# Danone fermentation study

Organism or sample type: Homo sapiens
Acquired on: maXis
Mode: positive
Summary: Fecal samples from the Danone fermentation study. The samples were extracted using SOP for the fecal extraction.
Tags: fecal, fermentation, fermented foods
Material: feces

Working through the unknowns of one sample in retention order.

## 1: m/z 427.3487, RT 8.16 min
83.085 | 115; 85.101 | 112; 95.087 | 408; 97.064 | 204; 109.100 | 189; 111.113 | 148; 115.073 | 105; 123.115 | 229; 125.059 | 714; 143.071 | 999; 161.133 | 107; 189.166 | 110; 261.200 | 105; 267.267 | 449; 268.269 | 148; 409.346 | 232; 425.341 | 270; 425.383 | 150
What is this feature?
By mass alone: 161.133 C12H17+, 109.100 C8H13+, 85.101 C6H13+, 83.085 C6H11+.

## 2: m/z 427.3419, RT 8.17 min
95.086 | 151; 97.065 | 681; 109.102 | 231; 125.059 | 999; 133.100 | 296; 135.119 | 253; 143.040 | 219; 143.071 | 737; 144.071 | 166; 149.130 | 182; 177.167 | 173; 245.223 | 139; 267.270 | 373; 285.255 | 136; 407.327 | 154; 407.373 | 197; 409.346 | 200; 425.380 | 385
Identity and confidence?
Ion formula probably C25H47O5+.

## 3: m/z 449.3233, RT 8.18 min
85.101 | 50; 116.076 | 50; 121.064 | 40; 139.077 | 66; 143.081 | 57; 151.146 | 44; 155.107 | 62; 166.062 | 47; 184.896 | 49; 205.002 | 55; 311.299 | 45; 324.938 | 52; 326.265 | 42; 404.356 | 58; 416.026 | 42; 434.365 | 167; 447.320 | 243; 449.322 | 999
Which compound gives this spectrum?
Ion formula probably C25H46NaO5+. This ion alone may not settle the call.

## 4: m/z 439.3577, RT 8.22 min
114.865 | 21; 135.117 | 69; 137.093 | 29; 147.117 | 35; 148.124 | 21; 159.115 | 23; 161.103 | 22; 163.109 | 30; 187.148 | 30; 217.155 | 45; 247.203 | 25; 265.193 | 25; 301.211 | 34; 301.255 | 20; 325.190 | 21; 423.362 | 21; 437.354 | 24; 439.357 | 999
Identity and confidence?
The ion is C30H47O2+.

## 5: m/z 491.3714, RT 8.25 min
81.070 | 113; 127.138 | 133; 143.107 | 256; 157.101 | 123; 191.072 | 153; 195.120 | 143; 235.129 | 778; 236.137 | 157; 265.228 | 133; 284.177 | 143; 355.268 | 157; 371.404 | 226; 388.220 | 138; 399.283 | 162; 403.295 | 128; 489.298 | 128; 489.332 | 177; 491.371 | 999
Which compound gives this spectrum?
By mass alone: 157.101 C12H13+, 143.107 C8H15O2+, 81.070 C6H9+.

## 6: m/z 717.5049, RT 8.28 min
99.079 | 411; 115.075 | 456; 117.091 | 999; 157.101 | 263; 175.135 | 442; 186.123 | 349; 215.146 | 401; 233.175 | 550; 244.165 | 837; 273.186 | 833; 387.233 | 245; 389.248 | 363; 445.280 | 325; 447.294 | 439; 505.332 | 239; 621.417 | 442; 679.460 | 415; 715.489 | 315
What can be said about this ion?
By mass alone: 157.101 C12H13+, 117.091 C6H13O2+.

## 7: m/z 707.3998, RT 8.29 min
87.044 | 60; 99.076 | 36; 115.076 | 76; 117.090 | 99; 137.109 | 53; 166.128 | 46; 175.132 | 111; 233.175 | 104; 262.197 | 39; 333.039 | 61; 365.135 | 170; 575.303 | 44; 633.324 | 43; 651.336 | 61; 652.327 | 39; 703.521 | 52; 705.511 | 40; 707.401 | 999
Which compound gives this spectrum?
Precursor loses C4H8 to 651.336. By mass alone: 115.076 C6H11O2+, 87.044 C4H7O2+.

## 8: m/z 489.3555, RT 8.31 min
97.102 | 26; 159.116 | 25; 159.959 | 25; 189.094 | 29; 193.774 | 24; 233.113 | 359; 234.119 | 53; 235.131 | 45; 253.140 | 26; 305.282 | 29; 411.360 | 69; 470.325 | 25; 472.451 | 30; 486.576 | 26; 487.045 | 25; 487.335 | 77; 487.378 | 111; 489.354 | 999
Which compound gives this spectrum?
Ion formula probably C30H49O5+. A better scan would help confirm this.

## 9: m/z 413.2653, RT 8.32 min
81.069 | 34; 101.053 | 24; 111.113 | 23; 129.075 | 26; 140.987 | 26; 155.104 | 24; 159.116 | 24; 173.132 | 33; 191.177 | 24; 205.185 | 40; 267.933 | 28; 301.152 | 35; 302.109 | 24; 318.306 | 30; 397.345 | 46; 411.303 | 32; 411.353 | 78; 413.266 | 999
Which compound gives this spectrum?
Ion formula probably C24H38NaO4+. A better scan would help confirm this.

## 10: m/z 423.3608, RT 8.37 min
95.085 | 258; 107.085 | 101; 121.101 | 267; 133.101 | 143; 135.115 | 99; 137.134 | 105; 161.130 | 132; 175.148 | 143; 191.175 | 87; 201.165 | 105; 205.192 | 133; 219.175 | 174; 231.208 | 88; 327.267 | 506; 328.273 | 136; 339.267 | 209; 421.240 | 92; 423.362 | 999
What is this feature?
Likely formula C30H46O ([M+H]+, ion C30H47O+). Confidence 0.80.

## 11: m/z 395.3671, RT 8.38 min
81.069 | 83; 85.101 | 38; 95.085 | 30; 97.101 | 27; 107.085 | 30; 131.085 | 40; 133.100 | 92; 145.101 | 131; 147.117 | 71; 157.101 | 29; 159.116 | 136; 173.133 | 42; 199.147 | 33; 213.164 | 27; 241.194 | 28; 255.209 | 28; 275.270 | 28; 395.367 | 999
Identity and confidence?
Ion formula probably C29H47+. Class: Steroids and steroid derivatives. Confidence 0.88.
Chance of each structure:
  Ikshusterol, CCC(CCC(C)C1CCC2C3C(O)C=C4CC(O)CCC4(C)C3CCC12C)C(C)C as [M+H-2H2O]+: 0.19
  Stigmast-4-ene-3,6-diol, CCC(CCC(C)C1CCC2C3CC(O)C4=CC(O)CCC4(C)C3CCC12C)C(C)C as [M+H-2H2O]+: 0.04
  CCC(CCC(C)C1CCC2C3C=CC4=CC=CCC4(C)C3CCC12C)C(C)C as [M+H]+: 0.04
  not listed: 0.73

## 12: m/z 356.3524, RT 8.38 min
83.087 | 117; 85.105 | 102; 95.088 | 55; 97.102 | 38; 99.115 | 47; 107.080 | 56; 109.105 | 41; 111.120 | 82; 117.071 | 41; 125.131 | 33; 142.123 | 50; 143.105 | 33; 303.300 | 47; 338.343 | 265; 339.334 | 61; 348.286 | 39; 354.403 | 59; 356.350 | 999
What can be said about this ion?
Likely formula C22H45NO2 ([M+H]+, ion C22H46NO2+).

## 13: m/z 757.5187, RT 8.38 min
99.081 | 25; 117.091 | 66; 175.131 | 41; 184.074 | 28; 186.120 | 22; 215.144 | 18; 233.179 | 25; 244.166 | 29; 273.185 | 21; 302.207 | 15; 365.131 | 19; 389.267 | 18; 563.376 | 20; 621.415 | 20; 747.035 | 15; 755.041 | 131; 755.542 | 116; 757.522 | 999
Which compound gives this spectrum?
By mass alone: 117.091 C6H13O2+, 99.081 C6H11O+.

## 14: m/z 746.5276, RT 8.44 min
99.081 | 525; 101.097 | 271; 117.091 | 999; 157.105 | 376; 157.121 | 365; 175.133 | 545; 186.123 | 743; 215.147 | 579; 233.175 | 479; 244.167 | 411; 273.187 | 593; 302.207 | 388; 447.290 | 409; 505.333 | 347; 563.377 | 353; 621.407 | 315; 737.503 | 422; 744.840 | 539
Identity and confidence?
By mass alone: 101.097 C6H13O+, 99.081 C6H11O+.

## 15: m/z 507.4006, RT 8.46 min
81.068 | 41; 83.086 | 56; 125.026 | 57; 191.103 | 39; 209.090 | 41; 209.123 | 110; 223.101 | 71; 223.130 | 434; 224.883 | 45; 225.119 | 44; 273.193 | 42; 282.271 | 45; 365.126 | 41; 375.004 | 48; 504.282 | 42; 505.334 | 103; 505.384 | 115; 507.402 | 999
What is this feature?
Ion formula probably C29H56NaO5+. A better scan would help confirm this.

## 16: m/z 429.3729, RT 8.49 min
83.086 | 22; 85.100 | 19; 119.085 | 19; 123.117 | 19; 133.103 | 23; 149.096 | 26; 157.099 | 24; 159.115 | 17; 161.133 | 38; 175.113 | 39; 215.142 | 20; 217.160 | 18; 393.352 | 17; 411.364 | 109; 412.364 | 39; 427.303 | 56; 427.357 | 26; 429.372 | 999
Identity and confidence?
Precursor loses 2 H2O to 393.352. The ion is C29H49O2+.

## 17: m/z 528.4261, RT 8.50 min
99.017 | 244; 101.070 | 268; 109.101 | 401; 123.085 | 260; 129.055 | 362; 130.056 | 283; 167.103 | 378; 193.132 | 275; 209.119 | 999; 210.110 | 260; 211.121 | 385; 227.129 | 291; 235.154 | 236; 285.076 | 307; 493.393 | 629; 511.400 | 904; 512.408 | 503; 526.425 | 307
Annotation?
Precursor loses NH3 to 511.400. Ion formula probably C30H58NO6+.

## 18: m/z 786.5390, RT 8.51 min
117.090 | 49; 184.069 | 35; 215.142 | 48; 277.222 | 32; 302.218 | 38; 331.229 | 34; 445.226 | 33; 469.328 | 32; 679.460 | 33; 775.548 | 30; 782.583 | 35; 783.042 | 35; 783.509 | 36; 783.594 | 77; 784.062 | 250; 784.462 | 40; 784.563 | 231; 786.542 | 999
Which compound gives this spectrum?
Ion formula probably C46H77NO7P+. A better scan would help confirm this.

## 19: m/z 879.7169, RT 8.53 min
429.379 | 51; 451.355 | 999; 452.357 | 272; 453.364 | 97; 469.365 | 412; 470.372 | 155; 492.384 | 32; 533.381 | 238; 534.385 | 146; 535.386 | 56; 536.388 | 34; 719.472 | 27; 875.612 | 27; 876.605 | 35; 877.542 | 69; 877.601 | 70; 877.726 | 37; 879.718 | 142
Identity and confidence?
Ion formula probably C58H96NaO4+. Class: Steroids and steroid derivatives. Confidence 0.88.

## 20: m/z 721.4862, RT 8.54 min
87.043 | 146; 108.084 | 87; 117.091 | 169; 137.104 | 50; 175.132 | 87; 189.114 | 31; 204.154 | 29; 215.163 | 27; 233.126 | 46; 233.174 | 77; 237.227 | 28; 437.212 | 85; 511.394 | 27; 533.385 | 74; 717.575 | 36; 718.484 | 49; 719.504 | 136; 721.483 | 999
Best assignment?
Ion formula probably C39H70NaO10+.

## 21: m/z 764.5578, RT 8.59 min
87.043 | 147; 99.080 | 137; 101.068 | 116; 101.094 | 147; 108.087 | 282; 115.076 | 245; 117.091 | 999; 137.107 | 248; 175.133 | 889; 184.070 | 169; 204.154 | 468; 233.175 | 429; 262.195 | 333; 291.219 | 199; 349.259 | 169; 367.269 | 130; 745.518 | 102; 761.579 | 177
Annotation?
Tentatively the lipid PC 36:4 (C44H80NO8P, [M+H-H2O]+). A better scan would help confirm this. Confidence 0.68.

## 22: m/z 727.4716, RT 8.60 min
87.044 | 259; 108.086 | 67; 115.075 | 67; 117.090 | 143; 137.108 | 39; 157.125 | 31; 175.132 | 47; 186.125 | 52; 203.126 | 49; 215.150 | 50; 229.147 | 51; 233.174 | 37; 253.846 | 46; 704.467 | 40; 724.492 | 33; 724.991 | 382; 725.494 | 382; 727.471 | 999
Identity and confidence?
By mass alone: 137.108 C8H13N2+, 87.044 C4H7O2+.

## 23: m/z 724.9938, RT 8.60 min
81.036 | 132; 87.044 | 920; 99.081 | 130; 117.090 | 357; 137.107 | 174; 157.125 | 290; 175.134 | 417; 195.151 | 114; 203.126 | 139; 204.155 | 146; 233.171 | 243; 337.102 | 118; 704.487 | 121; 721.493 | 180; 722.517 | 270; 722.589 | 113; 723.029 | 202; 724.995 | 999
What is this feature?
By mass alone: 137.107 C8H13N2+, 87.044 C4H7O2+.

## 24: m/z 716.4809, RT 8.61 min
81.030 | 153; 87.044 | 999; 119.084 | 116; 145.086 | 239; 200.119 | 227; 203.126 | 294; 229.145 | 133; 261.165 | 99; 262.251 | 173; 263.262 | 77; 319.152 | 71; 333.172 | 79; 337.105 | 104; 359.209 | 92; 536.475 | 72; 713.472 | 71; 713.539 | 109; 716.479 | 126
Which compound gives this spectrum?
By mass alone: 145.086 C7H13O3+, 87.044 C4H7O2+.

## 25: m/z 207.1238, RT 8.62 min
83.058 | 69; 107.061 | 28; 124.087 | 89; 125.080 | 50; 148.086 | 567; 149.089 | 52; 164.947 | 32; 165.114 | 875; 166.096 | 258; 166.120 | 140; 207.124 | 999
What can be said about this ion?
Precursor loses C2H2O to 165.114. Likely formula C10H14N4O ([M+H]+, ion C10H15N4O+). Confidence 0.80.
